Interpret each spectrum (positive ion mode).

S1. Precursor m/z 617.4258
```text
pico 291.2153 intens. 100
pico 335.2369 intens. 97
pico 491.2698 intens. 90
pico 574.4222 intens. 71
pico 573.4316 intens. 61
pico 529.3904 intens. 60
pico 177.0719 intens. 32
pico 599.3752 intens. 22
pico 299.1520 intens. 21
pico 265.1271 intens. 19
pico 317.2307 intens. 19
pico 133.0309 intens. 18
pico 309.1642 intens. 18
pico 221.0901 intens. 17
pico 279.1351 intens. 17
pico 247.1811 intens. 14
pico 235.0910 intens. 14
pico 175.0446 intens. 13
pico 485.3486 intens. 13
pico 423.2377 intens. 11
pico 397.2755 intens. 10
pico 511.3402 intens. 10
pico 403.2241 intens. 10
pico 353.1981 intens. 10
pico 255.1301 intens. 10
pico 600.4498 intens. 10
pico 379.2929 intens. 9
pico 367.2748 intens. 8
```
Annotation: The ion is C33H61O10+. A better scan would help confirm this. RT 14.5 min.

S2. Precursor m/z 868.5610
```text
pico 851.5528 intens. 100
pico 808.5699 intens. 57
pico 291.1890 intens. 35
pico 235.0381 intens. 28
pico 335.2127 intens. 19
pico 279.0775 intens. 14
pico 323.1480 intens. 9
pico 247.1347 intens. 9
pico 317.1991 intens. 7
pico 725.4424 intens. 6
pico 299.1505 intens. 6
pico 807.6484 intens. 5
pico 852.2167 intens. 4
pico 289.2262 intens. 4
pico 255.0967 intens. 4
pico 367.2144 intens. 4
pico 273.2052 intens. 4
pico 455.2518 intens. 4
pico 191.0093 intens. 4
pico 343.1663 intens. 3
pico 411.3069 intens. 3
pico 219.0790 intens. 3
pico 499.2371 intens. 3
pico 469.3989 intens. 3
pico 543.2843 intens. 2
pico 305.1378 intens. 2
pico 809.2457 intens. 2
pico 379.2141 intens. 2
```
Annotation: The ion is C43H82NO16+. A better scan would help confirm this. RT 14.9 min.

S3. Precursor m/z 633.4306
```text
pico 133.0856 intens. 100 = C6H13O3+
pico 291.2313 intens. 84 = C19H31O2+
pico 165.0908 intens. 33 = C10H13O2+
pico 247.2052 intens. 32 = C17H27O+
pico 177.1119 intens. 29 = C8H17O4+
pico 121.0646 intens. 18 = C8H9O+
pico 209.1167 intens. 16 = C12H17O3+
pico 335.2577 intens. 12 = C21H35O3+
pico 447.2580 intens. 11 = C22H39O9+
pico 147.0801 intens. 10 = C10H11O+
pico 573.3997 intens. 9 = C31H57O9+
pico 273.2206 intens. 7 = C19H29O+
pico 219.1006 intens. 7 = C13H15O3+
pico 131.0701 intens. 7 = C6H11O3+
pico 191.1065 intens. 6 = C12H15O2+
pico 221.1376 intens. 5 = C10H21O5+
pico 175.0963 intens. 4 = C8H15O4+
pico 149.0957 intens. 4
pico 359.2037 intens. 4
pico 211.1326 intens. 4
pico 255.1582 intens. 3
pico 317.2484 intens. 3
pico 235.1328 intens. 3
pico 403.2294 intens. 3
pico 289.2533 intens. 3
pico 167.1058 intens. 3
pico 193.1214 intens. 3
pico 163.1111 intens. 2
```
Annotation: Best ion formula, uncertain: C32H61N2O10+. Confidence 0.57. RT 14.4 min.
Possible structures for C32H57NO10 [M+NH4]+ (probability): CCCCCCCCCc1ccc(OCCOCCOCCOCCOCCOCCOCCOCCOC(N)=O)cc1 (in silico): 18%; none of these: 82%

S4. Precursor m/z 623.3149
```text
pico 341.3044 intens. 100 = C21H41O3+
pico 283.0186 intens. 85 = C6H13NaO9P+
pico 443.2526 intens. 47 = C21H41NaO6P+
pico 265.0082 intens. 43 = C6H11NaO8P+
pico 461.2629 intens. 22 = C21H43NaO7P+
pico 176.9921 intens. 21 = C3H7NaO5P+
pico 203.0524 intens. 16 = C6H12NaO6+
pico 623.3165 intens. 11 = C27H53NaO12P+ precursor
pico 357.0549 intens. 8 = C9H19NaO11P+
pico 195.0026 intens. 6 = C3H9NaO6P+
pico 120.9660 intens. 5
pico 381.2968 intens. 5 = C21H42NaO4+
pico 605.3048 intens. 4
pico 95.0855 intens. 4
pico 121.0649 intens. 3
pico 185.0419 intens. 2
pico 109.1009 intens. 2
```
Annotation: Probably LPI 18:0, C27H53O12P, as [M+Na]+. Confidence 0.74. RT 14.6 min.

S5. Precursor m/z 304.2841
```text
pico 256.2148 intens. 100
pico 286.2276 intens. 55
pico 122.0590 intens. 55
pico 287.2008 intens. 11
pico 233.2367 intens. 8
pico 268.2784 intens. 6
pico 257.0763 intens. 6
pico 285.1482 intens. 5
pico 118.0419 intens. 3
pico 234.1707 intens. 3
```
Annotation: Best ion formula, uncertain: C17H38NO3+. A better scan would help confirm this. Some main peaks are unassigned, so the spectrum may be mixed. RT 14.8 min.

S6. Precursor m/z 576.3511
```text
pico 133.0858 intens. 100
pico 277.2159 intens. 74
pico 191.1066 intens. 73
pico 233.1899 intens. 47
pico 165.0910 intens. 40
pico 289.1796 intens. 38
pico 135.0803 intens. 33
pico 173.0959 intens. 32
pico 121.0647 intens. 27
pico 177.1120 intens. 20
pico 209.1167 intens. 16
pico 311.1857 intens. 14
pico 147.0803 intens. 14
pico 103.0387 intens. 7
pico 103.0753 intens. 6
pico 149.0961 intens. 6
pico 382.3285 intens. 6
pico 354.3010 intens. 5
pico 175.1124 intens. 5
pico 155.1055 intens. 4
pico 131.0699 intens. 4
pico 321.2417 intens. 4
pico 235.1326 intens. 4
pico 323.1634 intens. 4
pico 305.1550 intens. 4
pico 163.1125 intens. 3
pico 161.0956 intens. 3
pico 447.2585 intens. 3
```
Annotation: Candidate ion formulas, none certain: C32H50NO8+ 0.71. The first would be C32H46O8 as [M+NH4]+. Under C32H50NO8+: fragment formulas: 354.3010 C21H40NO3+, 321.2417 C20H33O3+, 311.1857 C17H27O5+, 289.1796 C18H25O3+, 277.2159 C18H29O2+, 233.1899 C16H25O+, 209.1167 C12H17O3+, 191.1066 C12H15O2+, 175.1124 C12H15O+, 173.0959 C12H13O+, 165.0910 C10H13O2+, 149.0961 C10H13O+, 147.0803 C10H11O+, 135.0803 C9H11O+, 131.0699 C6H11O3+, 121.0647 C8H9O+, 103.0753 C5H11O2+, 103.0387 C4H7O3+. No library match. RT 14.5 min.

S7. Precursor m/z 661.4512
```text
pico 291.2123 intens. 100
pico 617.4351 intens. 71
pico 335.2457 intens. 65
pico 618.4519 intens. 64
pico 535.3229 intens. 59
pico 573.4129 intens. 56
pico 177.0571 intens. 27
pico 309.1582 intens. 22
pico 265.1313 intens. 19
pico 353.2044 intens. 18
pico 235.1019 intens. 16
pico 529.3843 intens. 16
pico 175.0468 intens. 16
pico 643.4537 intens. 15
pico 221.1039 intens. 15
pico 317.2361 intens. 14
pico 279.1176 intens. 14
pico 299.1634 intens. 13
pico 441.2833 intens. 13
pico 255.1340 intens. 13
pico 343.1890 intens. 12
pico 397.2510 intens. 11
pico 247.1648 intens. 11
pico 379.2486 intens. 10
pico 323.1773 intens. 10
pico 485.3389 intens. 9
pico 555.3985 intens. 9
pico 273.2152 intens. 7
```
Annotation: Best ion formula, uncertain: C35H65O11+. A better scan would help confirm this. Some main peaks are unassigned, so the spectrum may be mixed. RT 14.4 min.

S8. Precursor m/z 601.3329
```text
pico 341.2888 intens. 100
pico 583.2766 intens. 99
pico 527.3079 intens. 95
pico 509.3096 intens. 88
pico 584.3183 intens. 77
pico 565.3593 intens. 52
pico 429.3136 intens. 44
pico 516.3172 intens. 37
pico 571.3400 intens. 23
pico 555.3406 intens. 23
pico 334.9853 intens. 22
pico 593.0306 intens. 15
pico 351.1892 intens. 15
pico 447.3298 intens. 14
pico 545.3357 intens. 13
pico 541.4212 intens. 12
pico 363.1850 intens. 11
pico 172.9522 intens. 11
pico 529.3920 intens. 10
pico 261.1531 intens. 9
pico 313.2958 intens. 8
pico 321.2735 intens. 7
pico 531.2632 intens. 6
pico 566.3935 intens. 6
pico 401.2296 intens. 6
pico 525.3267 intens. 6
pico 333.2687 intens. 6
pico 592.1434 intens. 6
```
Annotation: The ion is C27H54O12P+. A better scan would help confirm this. RT 14.6 min.

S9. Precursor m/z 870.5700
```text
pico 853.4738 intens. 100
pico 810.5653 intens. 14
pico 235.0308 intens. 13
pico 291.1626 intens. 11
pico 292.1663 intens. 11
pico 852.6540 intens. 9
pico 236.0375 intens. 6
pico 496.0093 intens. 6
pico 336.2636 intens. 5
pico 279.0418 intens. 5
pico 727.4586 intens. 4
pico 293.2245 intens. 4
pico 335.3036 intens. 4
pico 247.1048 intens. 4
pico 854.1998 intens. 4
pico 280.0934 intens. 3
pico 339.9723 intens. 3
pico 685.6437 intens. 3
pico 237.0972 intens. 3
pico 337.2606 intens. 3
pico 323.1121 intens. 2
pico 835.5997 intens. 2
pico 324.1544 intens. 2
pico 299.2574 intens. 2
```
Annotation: Best ion formula, uncertain: C43H82NO16+. The selected precursor is its M+2 isotope peak. RT 15.0 min.

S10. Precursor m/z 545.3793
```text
pico 119.0855 intens. 100 = C9H11+
pico 133.0858 intens. 53
pico 359.2061 intens. 43 = C18H31O7+
pico 165.0910 intens. 42 = C10H13O2+
pico 291.2316 intens. 39 = C19H31O2+
pico 121.0648 intens. 23 = C8H9O+
pico 209.1169 intens. 19 = C12H17O3+
pico 247.2054 intens. 18 = C17H27O+
pico 177.1121 intens. 14
pico 184.0733 intens. 13 = C9H12O4+•
pico 133.0647 intens. 11 = C9H9O+
pico 485.3484 intens. 9 = C27H49O7+
pico 315.1796 intens. 7 = C16H27O6+
pico 147.0802 intens. 6 = C10H11O+
pico 271.1536 intens. 5 = C14H23O5+
pico 335.2584 intens. 4 = C21H35O3+
pico 146.9818 intens. 4
pico 185.0766 intens. 3
pico 273.2209 intens. 2
pico 167.1063 intens. 2
```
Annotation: Ion C28H53N2O8+, likely [M+NH4]+ of C28H49NO8; structure open. Confidence 0.90. RT 14.9 min.
Possible structures for C28H49NO8 [M+NH4]+ (probability): CCCCCCCCCc1ccc(OCCOCCOCCOCCOCCOCCOC(N)=O)cc1 (in silico): 16%; none of these: 84%

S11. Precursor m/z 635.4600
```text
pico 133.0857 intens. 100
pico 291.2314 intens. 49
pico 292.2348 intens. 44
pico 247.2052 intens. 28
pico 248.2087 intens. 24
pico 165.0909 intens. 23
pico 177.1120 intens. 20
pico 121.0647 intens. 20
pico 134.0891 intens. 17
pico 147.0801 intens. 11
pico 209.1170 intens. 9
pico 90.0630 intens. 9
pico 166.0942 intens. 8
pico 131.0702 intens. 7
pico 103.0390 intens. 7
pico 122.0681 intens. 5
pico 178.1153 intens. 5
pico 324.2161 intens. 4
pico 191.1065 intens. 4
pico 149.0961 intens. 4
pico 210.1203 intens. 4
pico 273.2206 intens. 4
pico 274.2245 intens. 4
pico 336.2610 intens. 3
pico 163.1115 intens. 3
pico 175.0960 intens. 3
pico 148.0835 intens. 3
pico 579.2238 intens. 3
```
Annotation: Small ions: 131.0702 C6H11O3+, 103.0390 C4H7O3+. Candidate ion formulas, none certain: C36H63N2O7+ 0.09. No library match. RT 14.7 min.

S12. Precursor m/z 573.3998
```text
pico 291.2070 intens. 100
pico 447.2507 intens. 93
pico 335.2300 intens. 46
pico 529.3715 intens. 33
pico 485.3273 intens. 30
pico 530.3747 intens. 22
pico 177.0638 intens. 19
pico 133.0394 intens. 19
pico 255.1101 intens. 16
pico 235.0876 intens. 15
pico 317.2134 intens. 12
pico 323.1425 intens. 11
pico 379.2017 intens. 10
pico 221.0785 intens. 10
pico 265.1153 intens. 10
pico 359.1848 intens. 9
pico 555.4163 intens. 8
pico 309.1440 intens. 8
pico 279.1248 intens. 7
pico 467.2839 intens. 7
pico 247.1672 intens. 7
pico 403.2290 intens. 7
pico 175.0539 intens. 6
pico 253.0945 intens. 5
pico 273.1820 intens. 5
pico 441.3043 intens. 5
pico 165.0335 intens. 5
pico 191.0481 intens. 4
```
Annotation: Best ion formula, uncertain: C31H57O9+. A better scan would help confirm this. Some main peaks are unassigned, so the spectrum may be mixed. RT 14.8 min.

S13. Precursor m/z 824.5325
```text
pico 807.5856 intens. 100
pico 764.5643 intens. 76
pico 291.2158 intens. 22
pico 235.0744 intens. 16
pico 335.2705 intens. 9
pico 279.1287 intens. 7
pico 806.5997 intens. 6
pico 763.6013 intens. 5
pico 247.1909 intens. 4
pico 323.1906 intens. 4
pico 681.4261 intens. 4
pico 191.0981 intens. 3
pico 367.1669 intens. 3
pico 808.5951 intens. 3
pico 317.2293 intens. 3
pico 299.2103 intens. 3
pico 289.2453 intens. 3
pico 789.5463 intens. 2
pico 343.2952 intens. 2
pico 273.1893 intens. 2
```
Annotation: The ion is C41H78NO15+. A better scan would help confirm this. Some main peaks are unassigned, so the spectrum may be mixed. RT 14.9 min.

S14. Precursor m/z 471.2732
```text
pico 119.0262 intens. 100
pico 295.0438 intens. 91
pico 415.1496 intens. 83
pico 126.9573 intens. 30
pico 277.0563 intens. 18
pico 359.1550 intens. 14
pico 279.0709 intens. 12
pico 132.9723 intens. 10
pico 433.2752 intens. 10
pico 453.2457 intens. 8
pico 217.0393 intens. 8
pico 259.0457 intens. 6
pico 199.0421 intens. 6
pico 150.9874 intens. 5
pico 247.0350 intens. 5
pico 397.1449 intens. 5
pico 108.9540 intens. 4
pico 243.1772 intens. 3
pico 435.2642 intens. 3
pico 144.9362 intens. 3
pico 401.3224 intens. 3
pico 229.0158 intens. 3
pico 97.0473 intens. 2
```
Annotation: Best ion formula, uncertain: C28H39O6+. A better scan would help confirm this. Some main peaks are unassigned, so the spectrum may be mixed. RT 14.8 min.

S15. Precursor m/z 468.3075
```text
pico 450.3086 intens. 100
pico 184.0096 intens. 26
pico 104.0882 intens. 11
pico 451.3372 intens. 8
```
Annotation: The ion is C22H47NO7P+. A better scan would help confirm this. Some main peaks are unassigned, so the spectrum may be mixed. RT 14.5 min.

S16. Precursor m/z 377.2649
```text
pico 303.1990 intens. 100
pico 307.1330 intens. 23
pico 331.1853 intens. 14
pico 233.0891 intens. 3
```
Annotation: Best ion formula, uncertain: C21H38NaO4+. A better scan would help confirm this. Some main peaks are unassigned, so the spectrum may be mixed. RT 14.9 min.

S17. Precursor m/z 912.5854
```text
pico 895.5896 intens. 100 = C45H85NO16+•
pico 291.1909 intens. 34
pico 235.0532 intens. 26
pico 852.6362 intens. 26
pico 335.2083 intens. 18 = C19H29NO4+•
pico 279.1426 intens. 14 = C12H23O7+
pico 247.1560 intens. 10
pico 323.1623 intens. 8 = C21H23O3+
pico 317.3156 intens. 7
pico 769.3997 intens. 5
pico 273.2119 intens. 5
pico 289.1933 intens. 5 = C22H25+
pico 299.1562 intens. 4
pico 255.1938 intens. 4
pico 367.1413 intens. 4
pico 411.2354 intens. 4
pico 191.1094 intens. 3
pico 499.3273 intens. 3
pico 387.2815 intens. 3
pico 309.1268 intens. 3
pico 343.2374 intens. 3
pico 219.1585 intens. 3
pico 543.3617 intens. 2
pico 333.2529 intens. 2
pico 513.4441 intens. 2
pico 557.4286 intens. 2
pico 261.2625 intens. 2
pico 587.3950 intens. 2
```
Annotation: Best ion formula, uncertain: C45H86NO17+. A better scan would help confirm this. Confidence 0.80. RT 14.7 min.

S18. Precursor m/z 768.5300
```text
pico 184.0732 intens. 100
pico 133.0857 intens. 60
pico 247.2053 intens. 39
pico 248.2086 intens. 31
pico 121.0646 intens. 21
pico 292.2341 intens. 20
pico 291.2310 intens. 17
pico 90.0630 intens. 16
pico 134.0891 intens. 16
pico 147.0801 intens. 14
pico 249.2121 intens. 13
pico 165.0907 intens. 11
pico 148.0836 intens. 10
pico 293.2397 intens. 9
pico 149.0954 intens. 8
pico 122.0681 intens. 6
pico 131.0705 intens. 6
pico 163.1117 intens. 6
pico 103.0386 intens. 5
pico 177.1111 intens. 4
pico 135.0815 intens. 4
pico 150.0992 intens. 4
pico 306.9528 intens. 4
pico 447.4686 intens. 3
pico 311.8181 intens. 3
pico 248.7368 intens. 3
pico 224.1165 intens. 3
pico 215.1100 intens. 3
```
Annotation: Small ions: 163.1117 C11H15O+, 131.0705 C6H11O3+. No confident formula. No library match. RT 14.4 min.

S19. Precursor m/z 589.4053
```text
pico 133.0856 intens. 100 = C6H13O3+
pico 291.2313 intens. 67 = C19H31O2+
pico 165.0907 intens. 63 = C10H13O2+
pico 403.2313 intens. 38 = C20H35O8+
pico 247.2052 intens. 29 = C17H27O+
pico 177.1117 intens. 27 = C8H17O4+
pico 209.1167 intens. 24 = C12H17O3+
pico 121.0646 intens. 22 = C8H9O+
pico 529.3725 intens. 17 = C29H53O8+
pico 335.2571 intens. 12 = C21H35O3+
pico 147.0796 intens. 11 = C10H11O+
pico 359.2058 intens. 8 = C18H31O7+
pico 191.1052 intens. 7
pico 315.1789 intens. 7 = C16H27O6+
pico 273.2207 intens. 5 = C19H29O+
pico 131.0700 intens. 5 = C6H11O3+
pico 211.1317 intens. 4 = C12H19O3+
pico 441.3732 intens. 4
pico 290.2194 intens. 4
pico 149.0960 intens. 4
pico 221.1383 intens. 3
pico 271.1519 intens. 3
pico 289.2177 intens. 3
pico 175.0969 intens. 3
pico 245.1896 intens. 3
pico 177.0896 intens. 3
pico 235.1307 intens. 3
pico 246.1902 intens. 3
```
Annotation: Ion C30H57N2O9+, likely [M+NH4]+ of C30H53NO9; structure open. Confidence 0.80. RT 14.6 min.
Possible structures for C30H53NO9 [M+NH4]+ (probability): CCCCCCCCCc1ccc(OCCOCCOCCOCCOCCOCCOCCOC(N)=O)cc1 (in silico): 11%; none of these: 89%

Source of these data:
Organism: Homo sapiens
Instrument: LTQ Orbitrap Velos
Study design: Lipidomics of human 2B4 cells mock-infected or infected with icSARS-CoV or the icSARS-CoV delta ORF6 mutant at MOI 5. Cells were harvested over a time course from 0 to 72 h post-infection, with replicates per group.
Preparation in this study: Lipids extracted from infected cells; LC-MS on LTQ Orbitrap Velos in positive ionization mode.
Treatment: mock infection
Strain: 2B4
Method: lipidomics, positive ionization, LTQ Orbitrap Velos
Time: 72 h post-infection
Dose: MOI 5
Material: cells
Study: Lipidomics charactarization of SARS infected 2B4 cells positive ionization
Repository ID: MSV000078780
